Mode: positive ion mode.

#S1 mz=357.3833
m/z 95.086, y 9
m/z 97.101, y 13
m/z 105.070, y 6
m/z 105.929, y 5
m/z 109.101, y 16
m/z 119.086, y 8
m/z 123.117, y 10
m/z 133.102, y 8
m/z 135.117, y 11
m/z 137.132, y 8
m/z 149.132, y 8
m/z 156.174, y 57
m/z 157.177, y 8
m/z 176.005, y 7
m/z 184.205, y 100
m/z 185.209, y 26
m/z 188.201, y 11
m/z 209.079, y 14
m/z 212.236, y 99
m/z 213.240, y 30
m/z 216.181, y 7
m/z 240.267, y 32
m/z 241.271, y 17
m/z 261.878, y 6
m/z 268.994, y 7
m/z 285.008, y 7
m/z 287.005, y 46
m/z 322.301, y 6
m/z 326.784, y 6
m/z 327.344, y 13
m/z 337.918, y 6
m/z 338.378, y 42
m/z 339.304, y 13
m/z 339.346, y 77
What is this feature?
Fragments with one fitting formula: 156.174 C10H22N+, 149.132 C11H17+, 137.132 C10H17+, 135.117 C10H15+, 133.102 C10H13+, 123.117 C9H15+, 119.086 C9H11+, 109.101 C8H13+, 105.070 C8H9+, 97.101 C7H13+, 95.086 C7H11+. Formula: undetermined. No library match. Observed at 2507 s.

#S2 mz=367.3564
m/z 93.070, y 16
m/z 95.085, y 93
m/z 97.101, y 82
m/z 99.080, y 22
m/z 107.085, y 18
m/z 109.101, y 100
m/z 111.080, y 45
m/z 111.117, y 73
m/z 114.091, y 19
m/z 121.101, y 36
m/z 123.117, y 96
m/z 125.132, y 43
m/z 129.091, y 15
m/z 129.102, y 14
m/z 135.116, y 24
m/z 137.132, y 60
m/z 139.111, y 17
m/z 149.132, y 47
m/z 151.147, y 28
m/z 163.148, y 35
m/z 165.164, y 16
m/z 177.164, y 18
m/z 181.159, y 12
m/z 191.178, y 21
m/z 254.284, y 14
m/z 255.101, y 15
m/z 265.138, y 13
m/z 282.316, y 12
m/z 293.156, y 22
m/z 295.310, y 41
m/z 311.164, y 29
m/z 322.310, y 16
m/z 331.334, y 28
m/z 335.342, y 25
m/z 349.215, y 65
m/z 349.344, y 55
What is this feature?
Losses from the precursor: H2O to 349.344, 2 H2O to 331.334. Fragments with one fitting formula: 165.164 C12H21+, 163.148 C12H19+, 149.132 C11H17+, 137.132 C10H17+, 125.132 C9H17+, 123.117 C9H15+, 121.101 C9H13+, 111.117 C8H15+, 109.101 C8H13+, 107.085 C8H11+, 97.101 C7H13+, 95.085 C7H11+, 93.070 C7H9+. Formula: undetermined. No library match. Observed at 2526 s.

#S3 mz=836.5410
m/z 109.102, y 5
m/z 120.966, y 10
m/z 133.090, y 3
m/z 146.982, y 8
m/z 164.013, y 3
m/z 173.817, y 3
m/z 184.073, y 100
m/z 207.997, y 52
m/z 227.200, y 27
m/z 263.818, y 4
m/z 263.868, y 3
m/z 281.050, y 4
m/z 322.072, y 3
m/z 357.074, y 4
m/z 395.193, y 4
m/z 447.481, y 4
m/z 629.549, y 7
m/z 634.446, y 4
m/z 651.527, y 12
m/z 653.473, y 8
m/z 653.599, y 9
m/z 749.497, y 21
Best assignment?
A weak lead: PS 40:6, C46H78NO10P, [M+H]+. (p = 0.67). Observed at 2531 s.
Fragment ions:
m/z 109.102 C8H13+
m/z 184.073 C5H15NO4P+
m/z 227.200 C14H27O2+
m/z 629.549 C41H73O4+

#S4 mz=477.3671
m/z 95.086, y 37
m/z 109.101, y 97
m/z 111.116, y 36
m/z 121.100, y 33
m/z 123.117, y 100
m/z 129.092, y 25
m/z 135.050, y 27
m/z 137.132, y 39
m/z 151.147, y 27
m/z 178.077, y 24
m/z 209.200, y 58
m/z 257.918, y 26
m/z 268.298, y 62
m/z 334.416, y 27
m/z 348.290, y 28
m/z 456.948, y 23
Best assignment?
Formula candidates: C28H49N2O4+ (score 0.65, explains 75%). Top candidate: [M+H]+ of C28H48N2O4. If C28H49N2O4+: main product ions: 348.290 C22H38NO2+, 268.298 C18H38N+, 209.200 C13H25N2+, 151.147 C11H19+, 137.132 C10H17+, 123.117 C9H15+, 121.100 C9H13+, 111.116 C8H15+, 109.101 C8H13+, 95.086 C7H11+. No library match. Observed at 2537 s.

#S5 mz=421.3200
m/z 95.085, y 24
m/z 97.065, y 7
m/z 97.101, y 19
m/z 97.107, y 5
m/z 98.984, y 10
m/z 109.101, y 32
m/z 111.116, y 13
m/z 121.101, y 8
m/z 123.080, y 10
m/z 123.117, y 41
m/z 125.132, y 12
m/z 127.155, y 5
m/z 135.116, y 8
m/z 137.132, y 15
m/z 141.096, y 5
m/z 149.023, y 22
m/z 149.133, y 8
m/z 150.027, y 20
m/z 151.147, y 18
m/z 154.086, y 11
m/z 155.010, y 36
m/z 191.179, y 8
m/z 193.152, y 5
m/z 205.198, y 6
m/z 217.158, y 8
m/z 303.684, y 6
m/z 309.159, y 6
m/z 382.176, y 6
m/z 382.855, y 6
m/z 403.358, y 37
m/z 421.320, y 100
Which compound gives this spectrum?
Fragments with one fitting formula: 149.133 C11H17+, 137.132 C10H17+, 125.132 C9H17+, 123.117 C9H15+, 121.101 C9H13+, 111.116 C8H15+, 109.101 C8H13+, 97.101 C7H13+, 95.085 C7H11+. Formula: undetermined. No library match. Observed at 2539 s.

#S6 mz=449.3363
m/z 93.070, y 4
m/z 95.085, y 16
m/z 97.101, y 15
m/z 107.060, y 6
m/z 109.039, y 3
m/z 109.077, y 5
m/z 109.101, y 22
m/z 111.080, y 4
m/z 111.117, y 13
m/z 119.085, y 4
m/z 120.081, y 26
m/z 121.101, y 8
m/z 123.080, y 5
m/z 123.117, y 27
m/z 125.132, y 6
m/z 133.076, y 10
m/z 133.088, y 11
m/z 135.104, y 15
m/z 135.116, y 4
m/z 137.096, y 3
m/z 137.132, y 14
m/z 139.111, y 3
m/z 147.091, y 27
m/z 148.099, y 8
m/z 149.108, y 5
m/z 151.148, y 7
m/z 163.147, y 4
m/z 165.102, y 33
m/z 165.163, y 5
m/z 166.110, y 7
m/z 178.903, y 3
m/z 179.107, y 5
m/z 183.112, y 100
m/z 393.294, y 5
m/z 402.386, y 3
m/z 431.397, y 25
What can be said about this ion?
Fragments with one fitting formula: 151.148 C11H19+, 137.132 C10H17+, 125.132 C9H17+, 123.117 C9H15+, 121.101 C9H13+, 120.081 C8H10N+, 111.117 C8H15+, 109.101 C8H13+, 109.077 C6H9N2+, 97.101 C7H13+, 95.085 C7H11+. Formula candidates: C26H45N2O4+ (score 0.28, explains 94%). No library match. Observed at 2540 s.

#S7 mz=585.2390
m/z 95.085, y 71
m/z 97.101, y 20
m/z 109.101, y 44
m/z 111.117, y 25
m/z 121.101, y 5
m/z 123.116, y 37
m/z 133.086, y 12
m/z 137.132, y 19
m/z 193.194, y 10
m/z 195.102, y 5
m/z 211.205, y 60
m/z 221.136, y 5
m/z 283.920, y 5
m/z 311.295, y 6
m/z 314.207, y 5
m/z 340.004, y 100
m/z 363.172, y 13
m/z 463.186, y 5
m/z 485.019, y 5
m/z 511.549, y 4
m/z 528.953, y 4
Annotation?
Fragments with one fitting formula: 137.132 C10H17+, 123.116 C9H15+, 111.117 C8H15+, 109.101 C8H13+, 97.101 C7H13+, 95.085 C7H11+. Formula: undetermined. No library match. Observed at 2547 s.

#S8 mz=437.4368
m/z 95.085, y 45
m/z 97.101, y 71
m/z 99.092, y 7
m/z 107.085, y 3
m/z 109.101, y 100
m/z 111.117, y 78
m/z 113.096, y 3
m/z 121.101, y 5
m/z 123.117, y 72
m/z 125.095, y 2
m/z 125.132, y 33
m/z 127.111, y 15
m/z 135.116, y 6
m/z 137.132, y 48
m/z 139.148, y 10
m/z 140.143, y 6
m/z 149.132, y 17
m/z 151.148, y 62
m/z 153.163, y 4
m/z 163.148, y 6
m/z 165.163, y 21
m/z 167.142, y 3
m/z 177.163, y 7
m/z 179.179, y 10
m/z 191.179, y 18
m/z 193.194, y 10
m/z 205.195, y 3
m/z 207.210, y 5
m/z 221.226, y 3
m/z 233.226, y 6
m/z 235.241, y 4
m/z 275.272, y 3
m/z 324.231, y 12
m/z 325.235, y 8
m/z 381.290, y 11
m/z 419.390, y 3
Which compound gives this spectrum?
Likely formula C29H56O2 ([M+H]+, ion C29H57O2+). (p = 0.86). Observed at 2554 s.
Fragment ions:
m/z 95.085 C7H11+
m/z 97.101 C7H13+
m/z 109.101 C8H13+
m/z 111.117 C8H15+
m/z 121.101 C9H13+
m/z 123.117 C9H15+
m/z 125.132 C9H17+
m/z 127.111 C8H15O+
m/z 135.116 C10H15+
m/z 137.132 C10H17+
m/z 139.148 C10H19+
m/z 149.132 C11H17+
m/z 151.148 C11H19+
m/z 153.163 C11H21+
m/z 163.148 C12H19+
m/z 165.163 C12H21+
m/z 177.163 C13H21+
m/z 179.179 C13H23+
m/z 191.179 C14H23+
m/z 193.194 C14H25+
m/z 207.210 C15H27+
m/z 233.226 C17H29+

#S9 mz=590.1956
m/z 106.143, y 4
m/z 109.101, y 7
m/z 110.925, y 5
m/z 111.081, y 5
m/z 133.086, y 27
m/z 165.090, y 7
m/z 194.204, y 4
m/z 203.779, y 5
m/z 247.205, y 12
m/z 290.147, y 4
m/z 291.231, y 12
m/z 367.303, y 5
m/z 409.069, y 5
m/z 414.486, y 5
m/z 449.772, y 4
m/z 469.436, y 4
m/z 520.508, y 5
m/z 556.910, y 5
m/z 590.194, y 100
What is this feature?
Fragments with one fitting formula: 111.081 C7H11O+, 109.101 C8H13+. Formula: undetermined. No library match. Observed at 2563 s.

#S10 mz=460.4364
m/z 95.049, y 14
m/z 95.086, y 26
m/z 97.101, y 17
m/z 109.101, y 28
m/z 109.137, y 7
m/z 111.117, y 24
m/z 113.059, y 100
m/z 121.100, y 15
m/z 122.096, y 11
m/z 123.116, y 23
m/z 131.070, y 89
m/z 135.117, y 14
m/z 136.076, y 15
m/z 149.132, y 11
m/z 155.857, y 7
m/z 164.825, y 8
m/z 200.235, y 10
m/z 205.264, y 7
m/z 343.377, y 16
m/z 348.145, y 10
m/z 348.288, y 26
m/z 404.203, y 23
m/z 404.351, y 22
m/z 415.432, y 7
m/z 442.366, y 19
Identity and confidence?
Fragments with one fitting formula: 135.117 C10H15+, 111.117 C8H15+, 109.101 C8H13+, 97.101 C7H13+, 95.086 C7H11+. Formula candidates: C27H58NO4+ (score 0.42, explains 72%). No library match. Observed at 2565 s.

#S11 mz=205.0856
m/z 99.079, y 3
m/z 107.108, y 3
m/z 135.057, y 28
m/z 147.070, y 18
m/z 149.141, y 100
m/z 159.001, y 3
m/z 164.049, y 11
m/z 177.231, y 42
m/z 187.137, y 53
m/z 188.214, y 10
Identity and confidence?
Composition C12H13O3+; not identified further. A better scan would help confirm this. Much of the strong signal is not assigned to this ion. Observed at 2579 s.

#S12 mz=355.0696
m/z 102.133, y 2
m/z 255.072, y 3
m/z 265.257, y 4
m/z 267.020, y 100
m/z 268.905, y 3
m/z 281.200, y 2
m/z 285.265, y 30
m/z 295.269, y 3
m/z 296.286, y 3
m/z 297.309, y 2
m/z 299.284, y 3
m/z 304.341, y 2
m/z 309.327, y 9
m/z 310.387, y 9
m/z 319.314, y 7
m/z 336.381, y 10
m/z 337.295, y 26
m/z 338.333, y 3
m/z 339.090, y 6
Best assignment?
Likely siloxane background ion. A better scan would help confirm this. (p = 0.93). Observed at 2582 s.

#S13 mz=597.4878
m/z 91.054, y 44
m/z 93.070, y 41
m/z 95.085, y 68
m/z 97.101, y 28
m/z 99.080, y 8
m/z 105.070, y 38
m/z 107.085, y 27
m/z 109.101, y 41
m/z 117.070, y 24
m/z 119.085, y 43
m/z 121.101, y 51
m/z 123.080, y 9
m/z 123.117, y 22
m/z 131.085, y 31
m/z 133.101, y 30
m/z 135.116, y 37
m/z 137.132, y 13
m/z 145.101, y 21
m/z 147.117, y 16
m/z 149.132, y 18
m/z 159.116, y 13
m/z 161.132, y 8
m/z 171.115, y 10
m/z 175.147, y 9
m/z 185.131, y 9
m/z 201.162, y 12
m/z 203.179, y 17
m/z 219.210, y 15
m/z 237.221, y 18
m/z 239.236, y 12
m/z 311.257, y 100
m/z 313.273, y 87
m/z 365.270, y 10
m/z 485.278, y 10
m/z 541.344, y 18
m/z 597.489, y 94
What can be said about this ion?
Fragments with one fitting formula: 161.132 C12H17+, 159.116 C12H15+, 149.132 C11H17+, 147.117 C11H15+, 145.101 C11H13+, 135.116 C10H15+, 123.117 C9H15+, 121.101 C9H13+, 119.085 C9H11+, 117.070 C9H9+, 109.101 C8H13+, 107.085 C8H11+, 105.070 C8H9+, 97.101 C7H13+, 95.085 C7H11+, 93.070 C7H9+, 91.054 C7H7+. Formula candidates: C39H65O4+ (score 0.31, explains 96%). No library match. Observed at 2595 s.

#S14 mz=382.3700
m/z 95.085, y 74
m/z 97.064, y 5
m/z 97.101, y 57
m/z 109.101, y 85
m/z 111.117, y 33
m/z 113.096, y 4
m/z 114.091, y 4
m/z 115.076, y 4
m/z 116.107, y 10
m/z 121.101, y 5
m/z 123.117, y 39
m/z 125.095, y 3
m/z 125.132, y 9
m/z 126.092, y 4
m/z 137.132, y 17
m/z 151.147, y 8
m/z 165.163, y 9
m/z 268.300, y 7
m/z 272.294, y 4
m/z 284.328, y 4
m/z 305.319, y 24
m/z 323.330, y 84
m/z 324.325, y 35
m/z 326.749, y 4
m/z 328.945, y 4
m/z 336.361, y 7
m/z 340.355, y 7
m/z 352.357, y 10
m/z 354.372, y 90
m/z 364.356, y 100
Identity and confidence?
Formula candidates: C24H48NO2+ (score 0.79, explains 100%). Top candidate: [M+H]+ of C24H47NO2. If C24H48NO2+: fragments: 364.356 C24H46NO+, 354.372 C23H48NO+, 352.357 C23H46NO+, 340.355 C22H46NO+, 336.361 C23H46N+, 324.325 C21H42NO+, 323.330 C22H43O+, 305.319 C22H41+, 272.294 C17H38NO+, 268.300 C18H38N+, 165.163 C12H21+, 151.147 C11H19+, 137.132 C10H17+, 126.092 C7H12NO+, 125.132 C9H17+, 123.117 C9H15+, 121.101 C9H13+, 116.107 C6H14NO+, 115.076 C6H11O2+, 111.117 C8H15+, 109.101 C8H13+, 97.101 C7H13+, 97.064 C6H9O+, 95.085 C7H11+. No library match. Observed at 2600 s.

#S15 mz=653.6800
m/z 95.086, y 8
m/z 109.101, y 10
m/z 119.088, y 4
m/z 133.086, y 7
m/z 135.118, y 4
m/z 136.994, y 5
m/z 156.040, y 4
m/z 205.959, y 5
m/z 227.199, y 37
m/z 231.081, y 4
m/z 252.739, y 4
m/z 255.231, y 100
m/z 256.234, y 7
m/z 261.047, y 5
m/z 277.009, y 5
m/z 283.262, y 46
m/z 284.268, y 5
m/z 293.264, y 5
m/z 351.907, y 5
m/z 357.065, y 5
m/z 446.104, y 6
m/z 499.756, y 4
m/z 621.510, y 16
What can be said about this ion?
Formula candidates: C43H89O3+ (score 0.75, explains 52%). Top candidate: [M+H]+ of C43H88O3. If C43H89O3+: peaks explained: 283.262 C18H35O2+, 255.231 C16H31O2+, 227.199 C14H27O2+, 109.101 C8H13+, 95.086 C7H11+. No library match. Observed at 2622 s.

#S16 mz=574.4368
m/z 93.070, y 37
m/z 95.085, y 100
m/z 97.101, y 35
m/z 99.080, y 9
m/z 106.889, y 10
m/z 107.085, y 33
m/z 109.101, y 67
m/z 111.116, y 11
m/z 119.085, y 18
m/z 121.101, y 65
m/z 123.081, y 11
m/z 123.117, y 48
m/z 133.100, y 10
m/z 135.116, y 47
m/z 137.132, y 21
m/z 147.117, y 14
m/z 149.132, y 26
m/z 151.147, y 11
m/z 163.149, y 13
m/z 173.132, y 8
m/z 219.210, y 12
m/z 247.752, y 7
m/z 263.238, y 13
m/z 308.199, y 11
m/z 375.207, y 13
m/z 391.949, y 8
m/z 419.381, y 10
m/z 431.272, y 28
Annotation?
Fragments with one fitting formula: 173.132 C13H17+, 163.149 C12H19+, 149.132 C11H17+, 147.117 C11H15+, 137.132 C10H17+, 135.116 C10H15+, 123.117 C9H15+, 121.101 C9H13+, 111.116 C8H15+, 109.101 C8H13+, 107.085 C8H11+, 97.101 C7H13+, 95.085 C7H11+, 93.070 C7H9+. Formula: undetermined. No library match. Observed at 2623 s.

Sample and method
Sample origin: Homo sapiens
Instrument: LTQ Orbitrap Velos
Material: primary lung fibroblasts
Time: 48 h
Method: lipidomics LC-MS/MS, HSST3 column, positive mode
Treatment: icMERS-CoV infection
Project: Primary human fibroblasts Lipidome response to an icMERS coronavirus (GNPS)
